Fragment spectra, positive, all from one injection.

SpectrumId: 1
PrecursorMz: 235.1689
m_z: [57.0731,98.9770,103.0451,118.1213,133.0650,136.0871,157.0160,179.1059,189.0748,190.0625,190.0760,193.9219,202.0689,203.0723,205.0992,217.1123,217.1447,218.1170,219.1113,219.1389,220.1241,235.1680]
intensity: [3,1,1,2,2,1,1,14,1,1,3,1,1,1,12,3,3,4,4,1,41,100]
Ion formula C15H23O2+; adduct and structure open. It comes off at 1.8 min.

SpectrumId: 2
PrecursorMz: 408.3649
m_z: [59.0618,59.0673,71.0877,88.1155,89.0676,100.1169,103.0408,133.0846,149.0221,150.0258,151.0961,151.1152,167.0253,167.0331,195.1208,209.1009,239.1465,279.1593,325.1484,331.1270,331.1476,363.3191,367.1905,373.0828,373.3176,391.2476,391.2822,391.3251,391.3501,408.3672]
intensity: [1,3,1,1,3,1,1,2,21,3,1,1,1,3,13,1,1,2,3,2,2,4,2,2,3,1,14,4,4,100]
Tentative composition C22H50NO5+. A better scan would help confirm this. It comes off at 1.8 min.

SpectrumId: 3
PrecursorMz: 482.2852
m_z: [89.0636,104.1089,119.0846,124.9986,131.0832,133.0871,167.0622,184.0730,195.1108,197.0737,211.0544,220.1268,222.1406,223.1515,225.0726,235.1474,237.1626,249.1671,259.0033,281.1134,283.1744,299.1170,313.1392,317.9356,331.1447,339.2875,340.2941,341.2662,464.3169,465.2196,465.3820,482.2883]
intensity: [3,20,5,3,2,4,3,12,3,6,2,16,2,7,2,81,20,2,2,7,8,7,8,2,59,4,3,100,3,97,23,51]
Ion formula C22H45NO8P+; adduct and structure open. It comes off at 1.8 min.

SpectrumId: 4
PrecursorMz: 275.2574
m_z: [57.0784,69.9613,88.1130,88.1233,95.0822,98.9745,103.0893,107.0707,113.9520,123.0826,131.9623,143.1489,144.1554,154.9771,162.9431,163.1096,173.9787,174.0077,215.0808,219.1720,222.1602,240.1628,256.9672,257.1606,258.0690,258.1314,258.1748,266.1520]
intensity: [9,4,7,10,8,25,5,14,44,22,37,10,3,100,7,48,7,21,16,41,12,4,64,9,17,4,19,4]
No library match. Formula: undetermined. Small ions: 107.0707 C4H11O3+. It comes off at 1.9 min.

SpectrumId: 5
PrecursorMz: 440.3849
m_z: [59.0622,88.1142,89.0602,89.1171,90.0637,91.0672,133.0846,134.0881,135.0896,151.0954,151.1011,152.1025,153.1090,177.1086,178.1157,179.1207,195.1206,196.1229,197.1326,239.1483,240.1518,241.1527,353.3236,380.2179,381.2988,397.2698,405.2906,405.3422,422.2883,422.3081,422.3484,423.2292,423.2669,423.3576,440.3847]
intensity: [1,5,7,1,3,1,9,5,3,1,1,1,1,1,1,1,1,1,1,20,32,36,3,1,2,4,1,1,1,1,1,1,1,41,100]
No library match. Formula: undetermined. Neutral losses: NH3 to 423.3576. Small ions: 89.0602 C4H9O2+. It comes off at 2.1 min.

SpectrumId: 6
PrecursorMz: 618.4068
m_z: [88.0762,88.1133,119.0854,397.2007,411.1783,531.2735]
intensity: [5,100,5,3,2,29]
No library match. Formula: undetermined. Small ions: 88.1133 C5H14N+, 88.0762 C4H10NO+. It comes off at 2.8 min.

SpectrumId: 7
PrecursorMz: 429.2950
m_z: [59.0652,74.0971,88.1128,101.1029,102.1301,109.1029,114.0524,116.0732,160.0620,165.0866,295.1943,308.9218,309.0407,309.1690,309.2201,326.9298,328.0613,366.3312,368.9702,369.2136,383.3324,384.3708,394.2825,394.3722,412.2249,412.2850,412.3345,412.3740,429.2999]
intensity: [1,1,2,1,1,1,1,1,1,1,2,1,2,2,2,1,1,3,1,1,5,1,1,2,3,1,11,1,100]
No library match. Formula: undetermined. Small ions: 88.1128 C5H14N+, 74.0971 C4H12N+. It comes off at 2.9 min.

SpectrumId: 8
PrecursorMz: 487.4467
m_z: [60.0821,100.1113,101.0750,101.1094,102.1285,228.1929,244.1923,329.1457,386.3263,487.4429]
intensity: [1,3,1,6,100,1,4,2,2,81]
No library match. Formula candidates: C28H59N2O4+, score 0.73. If C28H59N2O4+: main product ions: 244.1923 C13H26NO3+, 102.1285 C6H16N+. It comes off at 2.9 min.

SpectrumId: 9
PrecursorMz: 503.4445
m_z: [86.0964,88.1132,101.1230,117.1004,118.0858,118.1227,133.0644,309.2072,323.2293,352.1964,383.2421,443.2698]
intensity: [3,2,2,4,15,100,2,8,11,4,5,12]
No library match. Formula: undetermined. Small ions: 118.1227 C6H16NO+, 118.0858 C5H12NO2+. It comes off at 3.0 min.

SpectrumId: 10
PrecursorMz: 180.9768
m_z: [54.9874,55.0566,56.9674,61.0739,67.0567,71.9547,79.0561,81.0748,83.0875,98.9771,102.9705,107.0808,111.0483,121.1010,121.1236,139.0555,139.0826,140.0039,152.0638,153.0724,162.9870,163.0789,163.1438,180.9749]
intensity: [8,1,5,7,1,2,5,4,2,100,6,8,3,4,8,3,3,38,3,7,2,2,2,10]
Likely inorganic or metal-containing ion. It comes off at 3.0 min.

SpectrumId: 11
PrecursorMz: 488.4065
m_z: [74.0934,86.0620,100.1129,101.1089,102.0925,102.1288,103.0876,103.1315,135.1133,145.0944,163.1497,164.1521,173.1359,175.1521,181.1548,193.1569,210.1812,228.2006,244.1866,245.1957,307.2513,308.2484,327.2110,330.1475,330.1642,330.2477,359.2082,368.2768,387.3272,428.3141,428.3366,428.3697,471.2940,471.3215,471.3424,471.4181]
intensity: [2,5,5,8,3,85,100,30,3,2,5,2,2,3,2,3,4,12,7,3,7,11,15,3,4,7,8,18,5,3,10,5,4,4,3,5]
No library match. Formula: undetermined. Small ions: 103.0876 C4H11N2O+, 102.1288 C6H16N+. It comes off at 3.2 min.

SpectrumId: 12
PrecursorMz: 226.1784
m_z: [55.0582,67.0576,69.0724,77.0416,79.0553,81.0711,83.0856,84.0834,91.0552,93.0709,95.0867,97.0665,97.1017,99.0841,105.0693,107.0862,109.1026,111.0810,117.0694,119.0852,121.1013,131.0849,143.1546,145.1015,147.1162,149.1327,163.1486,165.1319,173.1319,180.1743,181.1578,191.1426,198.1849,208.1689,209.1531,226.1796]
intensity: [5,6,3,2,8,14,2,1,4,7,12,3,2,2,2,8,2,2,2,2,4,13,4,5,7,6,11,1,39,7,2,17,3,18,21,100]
Tentative composition C13H24NO2+. A better scan would help confirm this. It comes off at 3.3 min.
Peaks:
m/z 79.0553 C6H7+
m/z 81.0711 C6H9+
m/z 83.0856 C6H11+
m/z 91.0552 C7H7+
m/z 93.0709 C7H9+
m/z 95.0867 C7H11+
m/z 97.1017 C7H13+
m/z 105.0693 C8H9+
m/z 107.0862 C8H11+
m/z 111.0810 C7H11O+
m/z 117.0694 C9H9+
m/z 119.0852 C9H11+
m/z 121.1013 C9H13+
m/z 131.0849 C10H11+ (loss of C3H13NO2)
m/z 145.1015 C11H13+ (loss of C2H11NO2)
m/z 147.1162 C11H15+ (loss of C2H9NO2)
m/z 149.1327 C11H17+ (loss of C2H7NO2)
m/z 163.1486 C12H19+ (loss of CH5NO2)
m/z 173.1319 C13H17+ (loss of 2 H2O + NH3)
m/z 180.1743 C12H22N+ (loss of CH2O2)
m/z 181.1578 C12H21O+ (loss of CH3NO)
m/z 191.1426 C13H19O+ (loss of H2O + NH3)
m/z 198.1849 C12H24NO+ (loss of CO)
m/z 208.1689 C13H22NO+ (loss of H2O)
m/z 209.1531 C13H21O2+ (loss of NH3)
m/z 226.1796 C13H24NO2+ precursor

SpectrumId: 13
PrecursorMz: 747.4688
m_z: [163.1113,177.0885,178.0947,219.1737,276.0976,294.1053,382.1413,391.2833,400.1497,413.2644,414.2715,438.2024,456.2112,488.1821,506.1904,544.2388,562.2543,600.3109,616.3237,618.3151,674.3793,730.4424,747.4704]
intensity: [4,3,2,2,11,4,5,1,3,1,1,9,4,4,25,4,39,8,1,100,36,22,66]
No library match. Formula candidates: C43H63N4O7+, score 0.21. Neutral losses: NH3 to 730.4424. It comes off at 3.4 min.

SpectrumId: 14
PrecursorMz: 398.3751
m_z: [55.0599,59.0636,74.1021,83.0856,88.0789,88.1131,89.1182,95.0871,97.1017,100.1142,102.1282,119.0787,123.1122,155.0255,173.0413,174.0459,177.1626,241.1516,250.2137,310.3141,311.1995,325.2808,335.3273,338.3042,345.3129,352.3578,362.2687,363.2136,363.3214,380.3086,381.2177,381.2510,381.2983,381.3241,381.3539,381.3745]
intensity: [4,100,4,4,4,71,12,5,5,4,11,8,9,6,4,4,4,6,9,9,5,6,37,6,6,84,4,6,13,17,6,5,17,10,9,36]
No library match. Formula: undetermined. Small ions: 102.1282 C6H16N+, 88.1131 C5H14N+. It comes off at 3.4 min.

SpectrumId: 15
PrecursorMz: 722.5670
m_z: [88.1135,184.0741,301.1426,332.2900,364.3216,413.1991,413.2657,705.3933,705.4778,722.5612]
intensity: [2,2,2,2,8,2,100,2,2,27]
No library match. Formula candidates: C39H81NO8P+, score 0.43. It comes off at 3.6 min.

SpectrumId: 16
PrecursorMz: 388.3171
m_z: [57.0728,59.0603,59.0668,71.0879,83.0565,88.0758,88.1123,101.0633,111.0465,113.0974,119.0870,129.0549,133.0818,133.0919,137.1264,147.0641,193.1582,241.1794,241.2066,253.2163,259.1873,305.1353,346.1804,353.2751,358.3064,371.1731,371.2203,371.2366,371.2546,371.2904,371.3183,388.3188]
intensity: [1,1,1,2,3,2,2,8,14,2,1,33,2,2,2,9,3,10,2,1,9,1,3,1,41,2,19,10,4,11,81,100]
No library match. Formula: undetermined. Neutral losses: NH3 to 371.2904, CH2O to 358.3064. It comes off at 3.7 min.

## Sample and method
Run details: run type: pooled QC
Project: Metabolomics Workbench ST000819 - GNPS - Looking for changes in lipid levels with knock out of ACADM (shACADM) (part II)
